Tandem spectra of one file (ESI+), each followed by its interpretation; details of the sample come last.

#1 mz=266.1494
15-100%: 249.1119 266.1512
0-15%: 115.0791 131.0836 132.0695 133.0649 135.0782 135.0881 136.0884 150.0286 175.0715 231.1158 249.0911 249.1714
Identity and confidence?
Ranked ion formulas (unconfirmed): C13H20N3O3+ (53% of fragment height). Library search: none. Eluted at 0.5 min.

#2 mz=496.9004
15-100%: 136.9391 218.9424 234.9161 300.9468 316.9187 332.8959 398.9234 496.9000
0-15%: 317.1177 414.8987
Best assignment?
Likely inorganic or metal-containing ion. Eluted at 0.4 min.

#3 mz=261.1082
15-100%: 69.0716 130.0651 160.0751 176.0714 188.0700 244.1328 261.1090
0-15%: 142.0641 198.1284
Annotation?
The ion is C13H18NaO4+. Another ion of the same compound would help confirm this. Some main peaks are unassigned, so the spectrum may be mixed. Eluted at 0.5 min.

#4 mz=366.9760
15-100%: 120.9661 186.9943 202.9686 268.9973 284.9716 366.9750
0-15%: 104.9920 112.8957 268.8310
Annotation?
Likely inorganic or metal-containing ion. Eluted at 0.4 min.

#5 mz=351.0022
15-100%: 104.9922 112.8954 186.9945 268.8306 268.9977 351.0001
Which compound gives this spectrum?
Probably not a sample metabolite as such: salt cluster ion, C8H12O8Na5+. Eluted at 0.4 min.

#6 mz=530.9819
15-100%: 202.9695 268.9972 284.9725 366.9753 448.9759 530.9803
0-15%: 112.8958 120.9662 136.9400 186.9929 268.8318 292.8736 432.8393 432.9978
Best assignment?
Likely inorganic or metal-containing ion. Eluted at 0.4 min.

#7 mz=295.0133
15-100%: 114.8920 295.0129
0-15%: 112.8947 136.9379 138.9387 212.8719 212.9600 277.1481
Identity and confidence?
Likely inorganic or metal-containing ion. Eluted at 0.4 min.

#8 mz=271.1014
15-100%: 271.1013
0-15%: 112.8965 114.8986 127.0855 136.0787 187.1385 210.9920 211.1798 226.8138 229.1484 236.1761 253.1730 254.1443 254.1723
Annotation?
No formula scored well. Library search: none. Eluted at 0.5 min.

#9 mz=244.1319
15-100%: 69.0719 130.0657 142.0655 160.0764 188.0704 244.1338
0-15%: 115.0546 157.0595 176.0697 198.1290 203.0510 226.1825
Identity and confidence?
Likely formula C15H17NO2 ([M+H]+, ion C15H18NO2+). Eluted at 0.5 min.
Peak formulas, by exact mass: 115.0546 C9H7+; 130.0657 C9H8N+; 142.0655 C10H8N+; 160.0764 C10H10NO+ (C5H8O lost); 176.0697 C10H10NO2+ (C5H8 lost); 188.0704 C11H10NO2+ (C4H8 lost); 198.1290 C14H16N+ (CH2O2 lost); 244.1338 C15H18NO2+ precursor

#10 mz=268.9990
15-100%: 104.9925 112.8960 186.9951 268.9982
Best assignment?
Probably not a sample metabolite as such: salt cluster ion, C6H9O6Na4+. Eluted at 0.4 min.

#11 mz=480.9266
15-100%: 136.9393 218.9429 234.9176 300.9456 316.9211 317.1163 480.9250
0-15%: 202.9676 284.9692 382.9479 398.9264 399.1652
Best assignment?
Likely inorganic or metal-containing ion. Eluted at 0.4 min.

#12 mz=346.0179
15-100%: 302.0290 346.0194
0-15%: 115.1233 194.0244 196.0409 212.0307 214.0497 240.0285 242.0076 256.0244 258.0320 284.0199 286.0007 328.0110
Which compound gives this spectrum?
Likely metal adduct ion. Eluted at 0.5 min.

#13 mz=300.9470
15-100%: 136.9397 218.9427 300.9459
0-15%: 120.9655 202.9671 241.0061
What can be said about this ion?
Likely inorganic or metal-containing ion. Eluted at 0.4 min.

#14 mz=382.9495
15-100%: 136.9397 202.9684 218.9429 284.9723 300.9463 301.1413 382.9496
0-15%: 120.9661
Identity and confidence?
Likely inorganic or metal-containing ion. Eluted at 0.4 min.

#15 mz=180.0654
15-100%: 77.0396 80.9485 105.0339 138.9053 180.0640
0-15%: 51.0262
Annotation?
The ion is C9H10NO3+. This scan alone may not settle the call. Eluted at 0.4 min.
Peak formulas, by exact mass: 77.0396 C6H5+; 105.0339 C7H5O+ (C2H5NO2 lost); 180.0640 C9H10NO3+ precursor

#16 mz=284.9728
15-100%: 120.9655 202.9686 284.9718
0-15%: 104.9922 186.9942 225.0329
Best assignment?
Likely inorganic or metal-containing ion. Eluted at 0.4 min.

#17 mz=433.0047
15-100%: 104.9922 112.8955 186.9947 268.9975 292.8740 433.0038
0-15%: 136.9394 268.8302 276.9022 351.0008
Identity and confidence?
Probably not a sample metabolite as such: salt cluster ion, C10H15O10Na6+. Eluted at 0.4 min.

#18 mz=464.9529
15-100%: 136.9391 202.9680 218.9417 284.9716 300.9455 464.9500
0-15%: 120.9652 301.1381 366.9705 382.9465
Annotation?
Likely inorganic or metal-containing ion. Eluted at 0.4 min.

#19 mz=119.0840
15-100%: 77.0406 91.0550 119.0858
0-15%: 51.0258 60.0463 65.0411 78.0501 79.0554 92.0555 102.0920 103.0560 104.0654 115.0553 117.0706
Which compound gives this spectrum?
No formula scored well. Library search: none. Eluted at 0.6 min.

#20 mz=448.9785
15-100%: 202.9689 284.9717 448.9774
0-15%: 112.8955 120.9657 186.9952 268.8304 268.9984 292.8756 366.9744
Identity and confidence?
Likely inorganic or metal-containing ion. Eluted at 0.4 min.

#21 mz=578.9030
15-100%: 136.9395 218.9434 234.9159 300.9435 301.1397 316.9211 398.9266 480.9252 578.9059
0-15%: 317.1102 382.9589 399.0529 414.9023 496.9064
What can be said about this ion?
Likely inorganic or metal-containing ion. Eluted at 0.4 min.

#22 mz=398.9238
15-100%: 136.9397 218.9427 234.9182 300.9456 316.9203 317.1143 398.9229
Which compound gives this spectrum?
Likely inorganic or metal-containing ion. Eluted at 0.4 min.

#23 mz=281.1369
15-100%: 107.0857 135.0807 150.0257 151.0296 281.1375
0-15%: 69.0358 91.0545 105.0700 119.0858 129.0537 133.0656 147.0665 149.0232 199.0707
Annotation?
Likely formula C15H20O5 ([M+H]+, ion C15H21O5+). Eluted at 0.5 min.
Peak formulas, by exact mass: 91.0545 C7H7+; 105.0700 C8H9+; 107.0857 C8H11+; 119.0858 C9H11+; 129.0537 C6H9O3+; 133.0656 C9H9O+; 135.0807 C9H11O+; 149.0232 C8H5O3+; 281.1375 C15H21O5+ precursor

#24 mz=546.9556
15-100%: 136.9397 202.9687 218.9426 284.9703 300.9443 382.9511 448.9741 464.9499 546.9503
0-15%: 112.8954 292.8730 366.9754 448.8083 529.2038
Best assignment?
Likely inorganic or metal-containing ion. Eluted at 0.4 min.

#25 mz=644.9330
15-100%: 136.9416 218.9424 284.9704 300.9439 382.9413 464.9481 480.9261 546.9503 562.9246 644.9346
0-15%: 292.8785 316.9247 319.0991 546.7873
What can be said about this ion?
Likely inorganic or metal-containing ion. Eluted at 0.5 min.

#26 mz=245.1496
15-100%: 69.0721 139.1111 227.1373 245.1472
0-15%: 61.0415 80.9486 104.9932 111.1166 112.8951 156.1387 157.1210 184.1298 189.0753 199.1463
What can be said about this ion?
Low-mass fragments fit 111.1166 C8H15+. No formula scored well. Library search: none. Eluted at 0.4 min.

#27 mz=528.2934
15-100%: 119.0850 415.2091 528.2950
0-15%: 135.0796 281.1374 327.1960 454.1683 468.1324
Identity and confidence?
Low-mass fragments fit 119.0850 C9H11+. Ranked ion formulas (unconfirmed): C30H42NO7+ (62% of fragment height). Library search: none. Eluted at 0.6 min.

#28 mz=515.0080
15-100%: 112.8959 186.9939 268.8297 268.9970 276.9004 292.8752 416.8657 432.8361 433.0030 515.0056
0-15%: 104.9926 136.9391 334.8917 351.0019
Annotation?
Likely inorganic or metal-containing ion. Eluted at 0.4 min.

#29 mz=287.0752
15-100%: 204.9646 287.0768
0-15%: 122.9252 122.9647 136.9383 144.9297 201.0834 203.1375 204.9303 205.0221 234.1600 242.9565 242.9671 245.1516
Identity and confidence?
No formula scored well. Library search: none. Eluted at 0.5 min.

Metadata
Source: Mus musculus
Sample: strain: C57BL/6; material: plasma; treatment: control diet; time: 16 weeks of age
Title: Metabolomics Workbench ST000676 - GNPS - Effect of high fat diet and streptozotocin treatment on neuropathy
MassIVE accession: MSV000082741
